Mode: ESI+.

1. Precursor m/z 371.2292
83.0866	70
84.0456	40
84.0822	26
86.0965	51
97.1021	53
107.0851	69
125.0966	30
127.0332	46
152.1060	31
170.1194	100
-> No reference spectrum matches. Formula: undetermined. Low-mass fragments fit 97.1021 C7H13+, 86.0965 C5H12N+, 84.0822 C5H10N+, 84.0456 C4H6NO+, 83.0866 C6H11+. Observed at 2.4 min.

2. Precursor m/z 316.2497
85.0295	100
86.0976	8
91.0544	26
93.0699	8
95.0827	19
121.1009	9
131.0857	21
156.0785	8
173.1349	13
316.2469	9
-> Ion formula probably C17H34NO4+. (p = 0.68). Observed at 2.9 min.
Peak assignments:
- 85.0295 = C4H5O2+
- 86.0976 = C5H12N+
- 91.0544 = C7H7+
- 93.0699 = C7H9+
- 121.1009 = C9H13+ (C8H21NO4 lost)
- 131.0857 = C10H11+ (C7H23NO4 lost)
- 173.1349 = C13H17+ (C4H17NO4 lost)
- 316.2469 = precursor

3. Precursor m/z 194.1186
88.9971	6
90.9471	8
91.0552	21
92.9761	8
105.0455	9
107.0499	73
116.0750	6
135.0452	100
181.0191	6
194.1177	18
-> The ion is C11H16NO2+. This scan alone may not settle the call. (p = 0.96). Observed at 2.2 min.
Peak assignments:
- 91.0552 = C7H7+ (C4H9NO2 lost)
- 107.0499 = C7H7O+ (C4H9NO lost)
- 135.0452 = C8H7O2+ (C3H9N lost)
- 194.1177 = precursor

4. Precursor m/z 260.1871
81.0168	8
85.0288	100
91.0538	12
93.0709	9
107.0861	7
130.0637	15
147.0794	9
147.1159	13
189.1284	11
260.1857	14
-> Ion formula probably C13H26NO4+. (p = 0.82). Observed at 2.5 min.
Peak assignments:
- 81.0168 = CH5O4+ (C12H21N lost)
- 85.0288 = C4H5O2+ (C9H21NO2 lost)
- 91.0538 = C7H7+ (C6H19NO4 lost)
- 93.0709 = C7H9+ (C6H17NO4 lost)
- 107.0861 = C8H11+ (C5H15NO4 lost)
- 130.0637 = C9H8N+ (C4H18O4 lost)
- 147.0794 = C10H11O+ (C3H15NO3 lost)
- 147.1159 = C11H15+ (C2H11NO4 lost)
- 189.1284 = C13H17O+ (H9NO3 lost)
- 260.1857 = precursor

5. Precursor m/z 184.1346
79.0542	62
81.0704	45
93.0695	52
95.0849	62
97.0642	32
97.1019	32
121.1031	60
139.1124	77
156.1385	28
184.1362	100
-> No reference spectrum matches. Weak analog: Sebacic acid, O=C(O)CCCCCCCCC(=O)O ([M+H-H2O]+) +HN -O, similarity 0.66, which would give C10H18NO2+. Tentative formulas, best first: C10H18NO2+ 0.78. If C10H18NO2+: fragment formulas: 156.1385 C9H18NO+, 139.1124 C9H15O+, 121.1031 C9H13+, 97.1019 C7H13+, 97.0642 C6H9O+, 95.0849 C7H11+, 93.0695 C7H9+, 81.0704 C6H9+, 79.0542 C6H7+. Losses from the precursor: CO to 156.1385, CH3NO to 139.1124. Observed at 2.5 min.

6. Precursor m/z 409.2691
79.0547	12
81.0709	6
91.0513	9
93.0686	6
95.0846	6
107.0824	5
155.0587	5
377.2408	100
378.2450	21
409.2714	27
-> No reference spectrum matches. Tentative formulas, best first: C22H37N2O5+ 0.13. Losses from the precursor: CH4O to 377.2408. Low-mass fragments fit 81.0709 C6H9+. Observed at 2.8 min.

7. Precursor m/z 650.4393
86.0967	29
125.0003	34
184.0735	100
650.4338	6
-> Tentatively the lipid PC 25:1;O (C33H65NO9P, [M]+). (p = 0.67). Observed at 4.6 min.
Peak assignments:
- 86.0967 = C5H12N+
- 125.0003 = C2H6O4P+
- 184.0735 = C5H15NO4P+
- 650.4338 = precursor

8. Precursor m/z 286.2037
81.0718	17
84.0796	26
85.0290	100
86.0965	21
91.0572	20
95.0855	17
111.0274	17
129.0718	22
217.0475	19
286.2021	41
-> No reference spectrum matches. Tentative formulas, best first: C15H28NO4+ 0.14. Low-mass fragments fit 86.0965 C5H12N+, 84.0796 C5H10N+, 81.0718 C6H9+. Observed at 2.6 min.

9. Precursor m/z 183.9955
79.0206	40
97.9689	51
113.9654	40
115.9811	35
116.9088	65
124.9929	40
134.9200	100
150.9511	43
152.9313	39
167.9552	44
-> Likely inorganic or metal-containing ion. This scan alone may not settle the call. (p = 0.78). Observed at 1.2 min.

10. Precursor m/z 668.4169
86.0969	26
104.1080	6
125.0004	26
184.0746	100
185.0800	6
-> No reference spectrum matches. Formula: undetermined. Low-mass fragments fit 104.1080 C5H14NO+, 86.0969 C5H12N+. Observed at 4.0 min.

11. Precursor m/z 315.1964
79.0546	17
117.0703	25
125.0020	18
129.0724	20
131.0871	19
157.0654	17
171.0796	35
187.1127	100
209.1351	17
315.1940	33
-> C20H27O3+; most likely C20H26O3 as [M+H]+. No structure assigned. This scan alone may not settle the call. (p = 0.77). Observed at 3.7 min.
Possible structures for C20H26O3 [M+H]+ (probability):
- CC(C)c1ccc2c(c1)C(=O)CC1C(C)(C(=O)O)CCCC21C: 35%
- none of these: 65%
Peak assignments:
- 79.0546 = C6H7+
- 117.0703 = C9H9+ (C11H18O3 lost)
- 131.0871 = C10H11+ (C10H16O3 lost)
- 157.0654 = C11H9O+ (C9H18O2 lost)
- 171.0796 = C12H11O+ (C8H16O2 lost)
- 187.1127 = C13H15O+ (C7H12O2 lost)
- 209.1351 = C16H17+ (C4H10O3 lost)
- 315.1940 = precursor

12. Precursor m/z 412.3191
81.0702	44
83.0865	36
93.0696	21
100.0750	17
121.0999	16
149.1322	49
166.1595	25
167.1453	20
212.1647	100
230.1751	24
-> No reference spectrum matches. Tentative formulas, best first: C27H42NO2+ 0.48; C22H42N3O4+ 0.09. Low-mass fragments fit 167.1453 C11H19O+, 83.0865 C6H11+. Observed at 2.7 min.

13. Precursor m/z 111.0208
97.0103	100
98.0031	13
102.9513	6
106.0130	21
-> Ion formula probably C3H8ClO2+. Much of the strong signal is not assigned to this ion. Observed at 5.4 min.

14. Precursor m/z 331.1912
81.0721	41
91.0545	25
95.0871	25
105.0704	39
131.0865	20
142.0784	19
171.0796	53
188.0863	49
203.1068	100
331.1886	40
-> Ion formula probably C20H27O4+. (p = 0.88). Observed at 3.0 min.
Peak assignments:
- 91.0545 = C7H7+
- 95.0871 = C7H11+
- 105.0704 = C8H9+
- 131.0865 = C10H11+
- 171.0796 = C12H11O+ (C8H16O3 lost)
- 203.1068 = C13H15O2+ (C7H12O2 lost)
- 331.1886 = precursor

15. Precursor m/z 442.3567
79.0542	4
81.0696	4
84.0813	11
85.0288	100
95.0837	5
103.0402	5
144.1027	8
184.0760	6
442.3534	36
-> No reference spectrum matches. Tentative formulas, best first: C25H48NO5+ 0.14. Low-mass fragments fit 84.0813 C5H10N+. Observed at 3.6 min.

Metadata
Species: Mus musculus
MS platform: maXis
This injection: material: footpad tissue
Study: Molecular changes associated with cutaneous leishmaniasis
